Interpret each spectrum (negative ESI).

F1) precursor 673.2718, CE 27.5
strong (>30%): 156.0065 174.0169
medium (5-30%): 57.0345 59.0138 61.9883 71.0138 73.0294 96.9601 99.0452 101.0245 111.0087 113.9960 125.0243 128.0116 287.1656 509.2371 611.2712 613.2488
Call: Tentative composition C31H45O16-. (p = 0.83).
Peaks: m/z 613.2488 C29H41O14- (loss of C2H4O2); m/z 611.2712 C30H43O13- (loss of CH2O3); m/z 287.1656 C18H23O3-; m/z 174.0169 C6H6O6-•; m/z 156.0065 C6H4O5-•; m/z 125.0243 C6H5O3-; m/z 113.9960 C4H2O4-•; m/z 111.0087 C5H3O3-; m/z 101.0245 C4H5O3-; m/z 99.0452 C5H7O2-; m/z 73.0294 C3H5O2-; m/z 71.0138 C3H3O2-; m/z 59.0138 C2H3O2-; m/z 57.0345 C3H5O-

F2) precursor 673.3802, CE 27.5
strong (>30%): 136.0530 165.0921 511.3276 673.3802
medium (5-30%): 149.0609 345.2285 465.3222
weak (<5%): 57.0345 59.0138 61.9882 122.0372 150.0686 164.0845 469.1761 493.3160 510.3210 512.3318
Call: Tentative composition C34H57O13-. (p = 0.56).
Peaks: m/z 673.3802 precursor; m/z 511.3276 C28H47O8- (loss of C6H10O5); m/z 493.3160 C28H45O7- (loss of C6H12O6); m/z 465.3222 C27H45O6-; m/z 345.2285 C18H33O6-; m/z 165.0921 C10H13O2-; m/z 150.0686 C9H10O2-•; m/z 149.0609 C9H9O2-; m/z 136.0530 C8H8O2-•; m/z 59.0138 C2H3O2-; m/z 57.0345 C3H5O-

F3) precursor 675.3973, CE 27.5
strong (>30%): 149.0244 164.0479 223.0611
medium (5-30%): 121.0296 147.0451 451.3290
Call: Tentative formulas, best first: C35H55N4O9-, score 0.13. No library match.

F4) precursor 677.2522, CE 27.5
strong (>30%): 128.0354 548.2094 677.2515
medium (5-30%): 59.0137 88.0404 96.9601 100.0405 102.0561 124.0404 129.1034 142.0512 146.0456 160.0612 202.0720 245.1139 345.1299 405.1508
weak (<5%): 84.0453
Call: Tentative composition C27H41N4O16-. (p = 0.88).
Peaks: m/z 677.2515 precursor; m/z 548.2094 C22H34N3O13- (loss of C5H7NO3); m/z 405.1508 C16H25N2O10-; m/z 245.1139 C10H17N2O5-; m/z 202.0720 C8H12NO5-; m/z 160.0612 C6H10NO4-; m/z 146.0456 C5H8NO4-; m/z 142.0512 C6H8NO3-; m/z 129.1034 C6H13N2O-; m/z 128.0354 C5H6NO3-; m/z 124.0404 C6H6NO2-; m/z 102.0561 C4H8NO2-; m/z 100.0405 C4H6NO2-; m/z 88.0404 C3H6NO2-; m/z 84.0453 C4H6NO-; m/z 59.0137 C2H3O2-

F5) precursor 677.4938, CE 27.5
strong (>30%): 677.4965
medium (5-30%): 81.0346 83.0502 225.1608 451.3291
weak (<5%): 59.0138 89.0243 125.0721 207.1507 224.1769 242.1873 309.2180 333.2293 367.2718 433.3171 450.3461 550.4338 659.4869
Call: Tentative composition C36H65N6O6-. (p = 0.81).
Peaks: m/z 677.4965 precursor; m/z 659.4869 C36H63N6O5- (loss of H2O); m/z 550.4338 C30H56N5O4- (loss of C6H9NO2); m/z 451.3291 C24H43N4O4-; m/z 450.3461 C24H44N5O3-; m/z 367.2718 C19H35N4O3-; m/z 309.2180 C17H29N2O3-; m/z 242.1873 C12H24N3O2-; m/z 225.1608 C12H21N2O2-; m/z 224.1769 C12H22N3O-; m/z 207.1507 C12H19N2O-; m/z 125.0721 C6H9N2O-; m/z 89.0243 C3H5O3-; m/z 83.0502 C5H7O-; m/z 81.0346 C5H5O-; m/z 59.0138 C2H3O2-

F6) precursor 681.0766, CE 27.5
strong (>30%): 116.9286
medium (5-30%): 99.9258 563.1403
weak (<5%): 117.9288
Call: Likely inorganic or metal-containing ion. (p = 0.80).

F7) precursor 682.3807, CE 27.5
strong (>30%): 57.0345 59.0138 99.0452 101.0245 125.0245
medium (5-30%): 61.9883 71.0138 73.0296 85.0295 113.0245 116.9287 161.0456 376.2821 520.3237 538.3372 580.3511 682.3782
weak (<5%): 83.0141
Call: Tentative composition C35H56NO12-. (p = 0.89).
Peaks: m/z 682.3782 precursor; m/z 580.3511 C31H50NO9- (loss of C4H6O3); m/z 161.0456 C6H9O5-; m/z 125.0245 C6H5O3-; m/z 113.0245 C5H5O3-; m/z 101.0245 C4H5O3-; m/z 99.0452 C5H7O2-; m/z 85.0295 C4H5O2-; m/z 83.0141 C4H3O2-; m/z 73.0296 C3H5O2-; m/z 71.0138 C3H3O2-; m/z 59.0138 C2H3O2-; m/z 57.0345 C3H5O-

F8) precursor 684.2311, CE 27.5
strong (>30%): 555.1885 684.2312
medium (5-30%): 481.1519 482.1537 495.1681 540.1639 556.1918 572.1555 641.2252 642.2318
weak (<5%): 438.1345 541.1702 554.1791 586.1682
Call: Precursor loses HNCO to 641.2252, C5H7NO3 to 555.1885, C8H13NO5 to 481.1519. Formula: undetermined. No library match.

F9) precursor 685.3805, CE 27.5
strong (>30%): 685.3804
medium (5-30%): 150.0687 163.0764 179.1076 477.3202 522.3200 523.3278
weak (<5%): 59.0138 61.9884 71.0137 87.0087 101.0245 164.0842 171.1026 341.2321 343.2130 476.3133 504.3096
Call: Tentative composition C35H57O13-. (p = 0.81).
Peaks: m/z 685.3804 precursor; m/z 523.3278 C29H47O8- (loss of C6H10O5); m/z 522.3200 C29H46O8-•; m/z 504.3096 C29H44O7-•; m/z 476.3133 C28H44O6-•; m/z 343.2130 C18H31O6-; m/z 179.1076 C11H15O2-; m/z 171.1026 C9H15O3-; m/z 164.0842 C10H12O2-•; m/z 163.0764 C10H11O2-; m/z 150.0687 C9H10O2-•; m/z 101.0245 C4H5O3-; m/z 87.0087 C3H3O3-; m/z 71.0137 C3H3O2-; m/z 59.0138 C2H3O2-

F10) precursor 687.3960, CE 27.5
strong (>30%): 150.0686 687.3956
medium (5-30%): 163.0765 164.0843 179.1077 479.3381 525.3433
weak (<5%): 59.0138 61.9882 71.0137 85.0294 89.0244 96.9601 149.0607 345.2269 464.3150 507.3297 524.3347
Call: Precursor loses C6H10O5 to 525.3433. Low-mass fragments fit 89.0244 C3H5O3-, 85.0294 C4H5O2-, 71.0137 C3H3O2-, 59.0138 C2H3O2-. Formula: undetermined. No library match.

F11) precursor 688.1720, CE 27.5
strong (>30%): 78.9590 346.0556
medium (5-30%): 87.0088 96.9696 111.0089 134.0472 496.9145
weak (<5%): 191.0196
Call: Low-mass fragments fit 134.0472 C5H4N5-, 111.0089 C5H3O3-, 87.0088 C3H3O3-. Tentative formulas, best first: C22H35N5O18P-, score 0.09. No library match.

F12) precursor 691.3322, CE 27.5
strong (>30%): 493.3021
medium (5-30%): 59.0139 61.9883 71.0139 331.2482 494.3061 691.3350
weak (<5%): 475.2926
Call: Low-mass fragments fit 71.0139 C3H3O2-, 59.0139 C2H3O2-. Formula: undetermined. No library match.

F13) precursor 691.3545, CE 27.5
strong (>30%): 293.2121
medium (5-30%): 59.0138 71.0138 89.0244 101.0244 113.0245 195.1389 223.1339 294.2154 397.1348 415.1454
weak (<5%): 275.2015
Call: Tentative composition C33H55O15-. (p = 0.80).
Peaks: m/z 415.1454 C15H27O13-; m/z 397.1348 C15H25O12-; m/z 293.2121 C18H29O3-; m/z 275.2015 C18H27O2-; m/z 223.1339 C13H19O3-; m/z 195.1389 C12H19O2-; m/z 113.0245 C5H5O3-; m/z 101.0244 C4H5O3-; m/z 89.0244 C3H5O3-; m/z 71.0138 C3H3O2-; m/z 59.0138 C2H3O2-

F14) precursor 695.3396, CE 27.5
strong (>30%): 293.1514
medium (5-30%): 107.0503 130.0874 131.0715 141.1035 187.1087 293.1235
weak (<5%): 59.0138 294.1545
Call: Low-mass fragments fit 141.1035 C7H13N2O-, 131.0715 C6H11O3-, 130.0874 C6H12NO2-, 107.0503 C7H7O-. Formula: undetermined. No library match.

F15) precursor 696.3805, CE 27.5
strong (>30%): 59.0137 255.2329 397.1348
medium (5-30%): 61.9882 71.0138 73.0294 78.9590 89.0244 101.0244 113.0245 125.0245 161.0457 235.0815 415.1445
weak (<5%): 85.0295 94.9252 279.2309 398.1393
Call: Tentative formulas, best first: C36H60NO8P2-, score 0.66. Top candidate: [M-H]- of C36H61NO8P2. If C36H60NO8P2-: assigned ions: 415.1445 C19H29O6P2-, 397.1348 C19H27O5P2-, 255.2329 C16H31O2-, 161.0457 C6H9O5-, 125.0245 C6H5O3-, 113.0245 C5H5O3-, 101.0244 C4H5O3-, 89.0244 C3H5O3-, 85.0295 C4H5O2-, 78.9590 O3P-, 73.0294 C3H5O2-, 71.0138 C3H3O2-, 59.0137 C2H3O2-. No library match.

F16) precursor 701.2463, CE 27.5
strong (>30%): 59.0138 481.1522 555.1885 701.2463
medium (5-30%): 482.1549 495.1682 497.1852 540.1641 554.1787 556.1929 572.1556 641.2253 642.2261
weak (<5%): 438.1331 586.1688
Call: Precursor loses C2H4O2 to 641.2253, C6H10O4 to 555.1885. Tentative formulas, best first: C35H40F2N2O9P-, score 0.81. Top candidate: [M-H]- of C35H41F2N2O9P. If C35H40F2N2O9P-: fragment formulas: 641.2253 C33H36F2N2O7P-, 555.1885 C29H30F2N2O5P-, 540.1641 C32H24F2NO5-, 59.0138 C2H3O2-. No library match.

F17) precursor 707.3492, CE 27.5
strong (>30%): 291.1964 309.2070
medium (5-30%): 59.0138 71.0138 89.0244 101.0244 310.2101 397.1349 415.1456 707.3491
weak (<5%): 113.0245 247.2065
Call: Tentative composition C33H55O16-. (p = 0.68).
Peaks: m/z 707.3491 precursor; m/z 415.1456 C15H27O13-; m/z 397.1349 C15H25O12-; m/z 309.2070 C18H29O4-; m/z 291.1964 C18H27O3-; m/z 247.2065 C17H27O-; m/z 113.0245 C5H5O3-; m/z 101.0244 C4H5O3-; m/z 89.0244 C3H5O3-; m/z 71.0138 C3H3O2-; m/z 59.0138 C2H3O2-

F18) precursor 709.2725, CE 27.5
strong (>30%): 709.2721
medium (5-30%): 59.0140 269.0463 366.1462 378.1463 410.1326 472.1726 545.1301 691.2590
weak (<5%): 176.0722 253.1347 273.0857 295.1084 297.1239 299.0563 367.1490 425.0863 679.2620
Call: Precursor loses CH2O to 679.2620. Tentative formulas, best first: C33H40F3N4O10-, score 0.72. Top candidate: [M-H]- of C33H41F3N4O10. If C33H40F3N4O10-: assigned ions: 691.2590 C33H38F3N4O9-, 679.2620 C32H38F3N4O9-, 472.1726 C23H26N3O8-, 425.0863 C20H16F3O7-, 366.1462 C20H20N3O4-, 297.1239 C17H17N2O3-, 253.1347 C16H17N2O-, 59.0140 C2H3O2-. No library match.

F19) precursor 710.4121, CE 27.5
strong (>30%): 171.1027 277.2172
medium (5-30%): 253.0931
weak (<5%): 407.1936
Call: Tentative formulas, best first: C37H60NO12-, score 0.88. If C37H60NO12-: fragment formulas: 407.1936 C18H31O10-, 277.2172 C18H29O2-, 253.0931 C9H17O8-, 171.1027 C9H15O3-. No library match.

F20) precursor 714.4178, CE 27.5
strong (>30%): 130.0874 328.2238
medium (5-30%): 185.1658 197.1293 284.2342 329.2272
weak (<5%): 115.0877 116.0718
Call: Tentative formulas, best first: C35H60N3O12-, score 0.63. If C35H60N3O12-: main product ions: 328.2238 C16H30N3O4-, 284.2342 C15H30N3O2-, 197.1293 C10H17N2O2-, 185.1658 C10H21N2O-, 130.0874 C6H12NO2-, 116.0718 C5H10NO2-, 115.0877 C5H11N2O-. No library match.

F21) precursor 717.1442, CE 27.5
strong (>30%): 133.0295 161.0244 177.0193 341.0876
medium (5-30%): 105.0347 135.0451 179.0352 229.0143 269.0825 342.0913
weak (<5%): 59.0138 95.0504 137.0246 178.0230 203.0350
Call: Tentative formulas, best first: C36H29O16-, score 0.16. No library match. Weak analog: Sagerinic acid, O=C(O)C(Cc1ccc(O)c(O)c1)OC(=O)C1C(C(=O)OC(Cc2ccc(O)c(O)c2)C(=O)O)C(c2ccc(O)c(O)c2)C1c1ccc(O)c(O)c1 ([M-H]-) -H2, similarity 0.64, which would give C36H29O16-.

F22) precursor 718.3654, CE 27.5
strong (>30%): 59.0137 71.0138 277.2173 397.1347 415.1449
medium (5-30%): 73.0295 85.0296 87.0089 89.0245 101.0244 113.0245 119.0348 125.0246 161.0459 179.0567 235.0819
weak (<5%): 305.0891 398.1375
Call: Tentative formulas, best first: C34H56NO15-, score 0.87. If C34H56NO15-: assigned ions: 415.1449 C15H27O13-, 397.1347 C15H25O12-, 305.0891 C12H17O9-, 277.2173 C18H29O2-, 235.0819 C9H15O7-, 179.0567 C6H11O6-, 161.0459 C6H9O5-, 125.0246 C6H5O3-, 119.0348 C4H7O4-, 113.0245 C5H5O3-, 101.0244 C4H5O3-, 89.0245 C3H5O3-, 87.0089 C3H3O3-, 85.0296 C4H5O2-, 73.0295 C3H5O2-, 71.0138 C3H3O2-, 59.0137 C2H3O2-. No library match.

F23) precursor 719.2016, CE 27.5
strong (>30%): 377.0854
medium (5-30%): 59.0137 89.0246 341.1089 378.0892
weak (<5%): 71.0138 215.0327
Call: Low-mass fragments fit 89.0246 C3H5O3-, 59.0137 C2H3O2-. Formula: undetermined. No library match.

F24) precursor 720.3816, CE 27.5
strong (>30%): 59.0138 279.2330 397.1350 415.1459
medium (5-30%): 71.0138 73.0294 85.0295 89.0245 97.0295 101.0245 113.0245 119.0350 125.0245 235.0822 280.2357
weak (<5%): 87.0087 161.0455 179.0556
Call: Low-mass fragments fit 125.0245 C6H5O3-, 119.0350 C4H7O4-, 113.0245 C5H5O3-, 101.0245 C4H5O3-, 97.0295 C5H5O2-, 89.0245 C3H5O3-, 85.0295 C4H5O2-, 73.0294 C3H5O2-, 71.0138 C3H3O2-, 59.0138 C2H3O2-. Often a marker: 89.0245 (lactate); isomers are possible. Formula: undetermined. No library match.

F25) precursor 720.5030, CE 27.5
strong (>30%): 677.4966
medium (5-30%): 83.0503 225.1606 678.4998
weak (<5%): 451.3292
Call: Precursor loses HNCO to 677.4966. Low-mass fragments fit 83.0503 C5H7O-. Formula: undetermined. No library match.

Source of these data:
Study organism: Pinellia ternata
Instrument: Q Exactive
Dataset: Reference metabolome of Pinellia ternata, several tissues, redundant spectra removed
